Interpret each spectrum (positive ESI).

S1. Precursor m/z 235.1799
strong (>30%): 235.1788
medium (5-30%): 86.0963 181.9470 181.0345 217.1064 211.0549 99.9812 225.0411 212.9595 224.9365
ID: Likely formula C14H22N2O ([M+H]+, ion C14H23N2O+). RT 0.8 min.

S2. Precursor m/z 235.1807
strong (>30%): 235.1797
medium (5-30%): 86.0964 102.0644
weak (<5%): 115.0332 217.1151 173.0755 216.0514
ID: Likely formula C14H22N2O ([M+H]+, ion C14H23N2O+). Class: Benzene and substituted derivatives. Confidence 0.85. RT 0.8 min.
Assigned peaks: 235.1797 = precursor | 86.0964 = C5H12N+

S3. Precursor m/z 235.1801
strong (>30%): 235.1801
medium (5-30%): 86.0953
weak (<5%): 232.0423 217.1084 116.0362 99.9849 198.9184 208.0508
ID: Likely formula C14H22N2O ([M+H]+, ion C14H23N2O+). RT 0.8 min.

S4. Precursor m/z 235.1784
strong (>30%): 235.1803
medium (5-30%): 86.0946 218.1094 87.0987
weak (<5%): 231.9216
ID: Composition C14H23N2O+; not identified further. This scan alone may not settle the call. RT 0.9 min.

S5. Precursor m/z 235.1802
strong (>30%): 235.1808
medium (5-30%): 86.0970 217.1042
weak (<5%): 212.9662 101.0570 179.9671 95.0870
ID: Likely formula C14H22N2O ([M+H]+, ion C14H23N2O+). Class: Benzene and substituted derivatives. Confidence 0.75. RT 1.0 min.
Assigned peaks: 235.1808 = precursor | 86.0970 = C5H12N+

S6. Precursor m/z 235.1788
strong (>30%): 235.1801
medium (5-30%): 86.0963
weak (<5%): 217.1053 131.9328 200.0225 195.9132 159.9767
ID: Ion formula probably C14H23N2O+. RT 1.1 min.

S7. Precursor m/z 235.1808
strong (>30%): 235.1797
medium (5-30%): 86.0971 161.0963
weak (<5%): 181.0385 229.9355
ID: Likely formula C14H22N2O ([M+H]+, ion C14H23N2O+). Confidence 0.83. RT 1.3 min.
Assigned peaks: 235.1797 = precursor | 161.0963 = C11H13O+ loss of C3H10N2 | 86.0971 = C5H12N+

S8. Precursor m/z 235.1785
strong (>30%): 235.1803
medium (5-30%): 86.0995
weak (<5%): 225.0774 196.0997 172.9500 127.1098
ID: Composition C14H23N2O+; not identified further. This scan alone may not settle the call. RT 1.3 min.

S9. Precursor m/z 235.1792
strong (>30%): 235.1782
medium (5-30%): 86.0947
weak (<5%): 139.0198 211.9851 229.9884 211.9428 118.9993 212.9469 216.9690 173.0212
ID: Ion formula probably C14H23N2O+. RT 1.6 min.

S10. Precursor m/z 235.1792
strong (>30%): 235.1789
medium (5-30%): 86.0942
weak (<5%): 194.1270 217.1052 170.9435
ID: Likely formula C14H22N2O ([M+H]+, ion C14H23N2O+). RT 1.7 min.

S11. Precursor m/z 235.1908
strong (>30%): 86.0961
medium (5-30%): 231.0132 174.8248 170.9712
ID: Ion formula probably C13H23N4+. Confidence 0.61. RT 1.9 min.
Assigned peaks: 86.0961 = C5H12N+

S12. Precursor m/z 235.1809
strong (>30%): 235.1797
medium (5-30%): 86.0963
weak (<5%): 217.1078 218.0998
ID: Likely formula C14H22N2O ([M+H]+, ion C14H23N2O+). Confidence 0.85. RT 1.9 min.
Assigned peaks: 235.1797 = precursor | 86.0963 = C5H12N+

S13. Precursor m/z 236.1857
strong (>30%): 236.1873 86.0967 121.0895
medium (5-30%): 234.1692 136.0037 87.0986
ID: Ion formula probably C14H23N2O+. The selected precursor is its M+1 isotope peak. Confidence 0.68. RT 2.4 min.

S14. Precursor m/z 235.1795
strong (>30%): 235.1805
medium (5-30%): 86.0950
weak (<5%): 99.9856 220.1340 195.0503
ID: Composition C14H23N2O+; not identified further. This scan alone may not settle the call. RT 2.5 min.

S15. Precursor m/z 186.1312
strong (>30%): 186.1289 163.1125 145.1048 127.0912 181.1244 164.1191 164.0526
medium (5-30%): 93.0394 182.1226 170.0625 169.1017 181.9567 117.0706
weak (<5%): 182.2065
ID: Unassigned. RT 3.3 min.

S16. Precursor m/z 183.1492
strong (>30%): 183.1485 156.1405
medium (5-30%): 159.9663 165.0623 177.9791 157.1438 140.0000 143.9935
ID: Composition C10H19N2O+; not identified further. This scan alone may not settle the call. RT 3.3 min.

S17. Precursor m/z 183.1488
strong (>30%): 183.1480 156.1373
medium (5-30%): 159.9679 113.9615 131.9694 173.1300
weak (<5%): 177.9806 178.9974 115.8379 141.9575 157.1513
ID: Likely formula C10H18N2O ([M+H]+, ion C10H19N2O+). This scan alone may not settle the call. Confidence 0.86. RT 3.4 min.
Assigned peaks: 183.1480 = precursor | 156.1373 = C9H18NO+ loss of HCN

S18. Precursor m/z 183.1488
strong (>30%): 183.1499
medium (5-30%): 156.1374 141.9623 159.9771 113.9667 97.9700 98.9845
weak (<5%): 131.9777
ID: Likely formula C10H18N2O ([M+H]+, ion C10H19N2O+). RT 3.4 min.

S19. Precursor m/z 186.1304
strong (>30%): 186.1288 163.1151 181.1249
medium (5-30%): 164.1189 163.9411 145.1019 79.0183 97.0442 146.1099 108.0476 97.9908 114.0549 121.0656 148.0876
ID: By mass alone: 145.1019 C11H13+. RT 3.7 min.

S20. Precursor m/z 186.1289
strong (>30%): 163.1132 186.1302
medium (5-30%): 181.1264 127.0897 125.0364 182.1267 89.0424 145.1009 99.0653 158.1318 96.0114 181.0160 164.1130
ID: By mass alone: 145.1009 C11H13+. RT 3.7 min.

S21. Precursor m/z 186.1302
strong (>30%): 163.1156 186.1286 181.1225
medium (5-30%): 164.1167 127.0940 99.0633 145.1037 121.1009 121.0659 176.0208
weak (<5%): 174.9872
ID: No annotation. RT 3.8 min.

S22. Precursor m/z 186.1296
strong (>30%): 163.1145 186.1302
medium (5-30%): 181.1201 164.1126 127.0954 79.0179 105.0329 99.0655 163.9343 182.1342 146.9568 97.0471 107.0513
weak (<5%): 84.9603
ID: Not annotated. RT 3.8 min.

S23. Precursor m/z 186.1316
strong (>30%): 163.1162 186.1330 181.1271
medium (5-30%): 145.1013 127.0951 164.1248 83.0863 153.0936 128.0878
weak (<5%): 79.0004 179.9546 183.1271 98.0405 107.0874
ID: By mass alone: 83.0863 C6H11+. RT 3.9 min.

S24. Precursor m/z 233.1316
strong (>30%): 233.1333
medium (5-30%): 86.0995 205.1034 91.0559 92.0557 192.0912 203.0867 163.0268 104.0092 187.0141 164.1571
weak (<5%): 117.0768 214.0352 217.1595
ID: Composition C18H17+; not identified further. This scan alone may not settle the call. RT 4.2 min.

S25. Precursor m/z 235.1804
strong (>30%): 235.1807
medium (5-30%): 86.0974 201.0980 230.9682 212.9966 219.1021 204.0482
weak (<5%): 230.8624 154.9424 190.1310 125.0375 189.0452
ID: Likely formula C14H22N2O ([M+H]+, ion C14H23N2O+). RT 4.4 min.

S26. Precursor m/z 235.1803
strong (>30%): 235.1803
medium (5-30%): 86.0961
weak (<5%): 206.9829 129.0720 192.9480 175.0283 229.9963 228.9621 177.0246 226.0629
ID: Likely formula C14H22N2O ([M+H]+, ion C14H23N2O+). RT 4.5 min.

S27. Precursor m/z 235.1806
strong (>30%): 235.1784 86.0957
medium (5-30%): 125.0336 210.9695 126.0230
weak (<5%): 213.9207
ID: Likely formula C14H22N2O ([M+H]+, ion C14H23N2O+). Confidence 0.84. RT 4.7 min.
Assigned peaks: 235.1784 = precursor | 86.0957 = C5H12N+

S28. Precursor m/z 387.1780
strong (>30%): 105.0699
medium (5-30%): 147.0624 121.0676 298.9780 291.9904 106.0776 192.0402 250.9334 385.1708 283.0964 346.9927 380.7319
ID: [M+H]+ of C22H26O6, probably Cc1ccc(C2OC3COC(c4ccc(C)cc4)OC3C(C(O)CO)O2)cc1. Confidence 0.70. RT 4.8 min.
Structure candidates for C22H26O6 [M+H]+, most likely first: Cc1ccc(C2OC3COC(c4ccc(C)cc4)OC3C(C(O)CO)O2)cc1 0.70 | not listed 0.30
Assigned peaks: 283.0964 = C17H15O4+ | 106.0776 = C8H10+• | 105.0699 = C8H9+

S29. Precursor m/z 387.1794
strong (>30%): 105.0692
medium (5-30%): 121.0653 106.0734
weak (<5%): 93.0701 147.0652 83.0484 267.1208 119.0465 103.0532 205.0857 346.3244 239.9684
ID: Tentatively Cc1ccc(C2OC3COC(c4ccc(C)cc4)OC3C(C(O)CO)O2)cc1 (C22H26O6, [M+H]+). Confidence 0.50. RT 4.8 min.
Structure candidates for C22H26O6 [M+H]+, most likely first: Cc1ccc(C2OC3COC(c4ccc(C)cc4)OC3C(C(O)CO)O2)cc1 0.50 | Cc1ccc(C2OCC(C3OC(c4ccc(C)cc4)OC3C(O)CO)O2)cc1 0.05 | Cc1ccc(C2OCC(C(O)C(O)C3COC(c4ccc(C)cc4)O3)O2)cc1 0.04 | not listed 0.41
Assigned peaks: 121.0653 = C8H9O+ | 105.0692 = C8H9+

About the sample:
Acquired on: maXis
Run type: blank
Project: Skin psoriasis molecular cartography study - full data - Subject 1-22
